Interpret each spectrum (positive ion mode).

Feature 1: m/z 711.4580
strong (>30%): 367.2239 [C22H32NaO3+] 177.0522 [C8H10NaO3+]
medium (5-30%): 368.2273
Call: Best ion formula, uncertain: C44H64NaO6+. RT = 441 s

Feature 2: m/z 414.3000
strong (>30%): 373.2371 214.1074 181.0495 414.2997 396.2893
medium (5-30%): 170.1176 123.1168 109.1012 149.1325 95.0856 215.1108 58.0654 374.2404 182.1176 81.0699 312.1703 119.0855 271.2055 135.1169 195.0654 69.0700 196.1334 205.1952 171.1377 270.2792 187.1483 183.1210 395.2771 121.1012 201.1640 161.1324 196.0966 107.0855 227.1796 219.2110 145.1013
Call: Ion formula C26H40NO3+; adduct and structure open. This scan alone may not settle the call. RT = 444 s

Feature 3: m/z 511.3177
strong (>30%): 511.3177 [C25H48N2NaO5S+ (precursor)]
medium (5-30%): 377.3201 [C20H45N2O2S+] 378.3236 381.2542 [C19H38N2NaO2S+]
weak (<5%): 493.3061 [C25H46N2NaO4S+] 159.1168 [C12H15+] 157.1012 [C12H13+] 69.0700 [C5H9+] 437.2447 [C21H38N2NaO4S+] 301.1191 [C11H22N2NaO4S+] 469.3275 116.1070 [C6H14NO+] 81.0700 [C6H9+] 382.2578 171.1162 [C13H15+] 471.3100 409.2502 [C20H38N2NaO3S+] 57.0702 [C4H9+] 95.0856 [C7H11+] 123.1167 [C9H15+] 340.3224 160.1201 170.1539 [C10H20NO+] 69.9764 83.0854 [C6H11+] 149.1323 [C11H17+] 158.1048 253.1951 [C19H25+]
Call: Best ion formula, uncertain: C25H48N2NaO5S+. RT = 444 s.
Possible structures for C25H48N2O5S [M+Na]+ (probability): 18% CCCCCCCCCCCCCC(=O)SCCNC(=O)CCNC(=O)C(O)C(C)(C)CO (in silico); 82% none of these

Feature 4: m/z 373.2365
strong (>30%): 181.0496 [C9H9O4+] 373.2366 [C23H33O4+ (precursor)]
medium (5-30%): 123.1168 [C9H15+] 109.1013 [C8H13+] 95.0856 [C7H11+] 81.0699 [C6H9+] 195.0653 [C10H11O4+] 149.1326 [C11H17+] 196.0970 205.1952 [C15H25+] 135.1169 [C10H15+] 97.1012 [C7H13+] 69.0700 [C5H9+] 137.1326 [C10H17+] 137.0598 [C8H9O2+] 209.0810 [C11H13O4+] 182.0530 121.1012 [C9H13+] 207.0653 [C11H11O4+]
weak (<5%): 223.0965 [C12H15O4+] 191.1795 [C14H23+] 83.0855 [C6H11+] 107.0855 [C8H11+] 178.0861 67.0544 93.0699 191.1067
Call: C23H33O4+; most likely C23H32O4 as [M+H]+. No structure assigned. RT = 443 s

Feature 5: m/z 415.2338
strong (>30%): 214.1076 [C10H16NO4+] 58.0654 [C3H8N+] 373.2373 [C21H31N3O3+•] 181.0497 [C9H9O4+] 170.1177 [C9H16NO2+] 396.2898 312.1707 [C18H22N3O2+] 398.2688 119.0857 [C9H11+] 200.0920 [C9H14NO4+]
medium (5-30%): 123.1169 [C9H15+] 109.1013 [C8H13+] 374.2394 95.0856 [C7H11+] 149.1326 [C11H17+] 415.2334 [C22H31N4O4+ (precursor)] 81.0700 [C6H9+] 215.1109 196.1332 [C11H18NO2+] 397.2934 182.1177 [C10H16NO2+] 69.0700 [C5H9+] 171.1499 [C9H19N2O+] 135.1170 [C10H15+] 256.1809 [C16H22N3+] 199.1445 [C10H19N2O2+] 187.1483 [C14H19+] 201.1639 [C15H21+] 107.0855 [C8H11+] 121.1012 [C9H13+] 147.1169 [C11H15+] 227.1798 [C17H23+] 145.1013 [C11H13+] 161.1327 [C12H17+] 219.2107 [C16H27+] 217.0976 [C12H13N2O2+]
Call: Likely Tentoxin, CC(C)CC1NC(=O)C(C)N(C)C(=O)CNC(=O)C(=Cc2ccccc2)N(C)C1=O or a close isomer (C22H30N4O4, [M+H]+). Class: Carboxylic acids and derivatives. RT = 441 s.
Possible structures for C22H30N4O4 [M+H]+ (probability): 48% Tentoxin, CC(C)CC1NC(=O)C(C)N(C)C(=O)CNC(=O)C(=Cc2ccccc2)N(C)C1=O; 4% CC(C)CC1NC(=O)C(=Cc2ccccc2)N(C)C(=O)CNC(=O)C(C)N(C)C1=O; 3% CC(C)CC1NC(=O)CNC(=O)C(=Cc2ccccc2)N(C)C(=O)C(C)N(C)C1=O; 45% none of these

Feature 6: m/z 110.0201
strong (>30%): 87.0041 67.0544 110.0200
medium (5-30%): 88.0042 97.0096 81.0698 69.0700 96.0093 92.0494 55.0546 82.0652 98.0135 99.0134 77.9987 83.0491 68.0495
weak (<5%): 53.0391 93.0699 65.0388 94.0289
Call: Probably not a sample metabolite as such: magnesium adduct ion, MgC2H4N3O+. This scan alone may not settle the call. RT = 442 s

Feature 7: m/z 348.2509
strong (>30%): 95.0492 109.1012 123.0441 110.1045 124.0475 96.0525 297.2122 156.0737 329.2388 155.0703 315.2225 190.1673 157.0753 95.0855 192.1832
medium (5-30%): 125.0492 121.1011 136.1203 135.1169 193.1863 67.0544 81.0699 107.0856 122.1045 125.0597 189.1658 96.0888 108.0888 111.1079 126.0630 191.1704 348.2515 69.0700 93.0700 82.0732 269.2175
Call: Ion formula C19H35NNaO3+; adduct and structure open. Another ion of the same compound would help confirm this. Some main peaks are unassigned, so the spectrum may be mixed. RT = 442 s

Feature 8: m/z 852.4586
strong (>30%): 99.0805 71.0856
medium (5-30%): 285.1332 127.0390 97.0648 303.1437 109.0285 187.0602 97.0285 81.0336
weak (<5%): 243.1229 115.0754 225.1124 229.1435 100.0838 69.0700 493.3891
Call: By mass alone: 127.0390 C6H7O3+, 109.0285 C6H5O2+, 99.0805 C6H11O+, 97.0648 C6H9O+, 97.0285 C5H5O2+, 81.0336 C5H5O+, 71.0856 C5H11+. No confident formula. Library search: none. RT = 443 s

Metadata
Organism or sample type: Alternaria
Acquired on: Q Exactive
Preparation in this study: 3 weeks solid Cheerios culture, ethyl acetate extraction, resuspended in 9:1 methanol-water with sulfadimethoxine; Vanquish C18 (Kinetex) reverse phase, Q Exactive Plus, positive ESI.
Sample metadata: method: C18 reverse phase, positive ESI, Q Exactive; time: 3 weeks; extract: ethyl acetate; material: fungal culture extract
Title: Chemical and Genetic Fungal Diversity
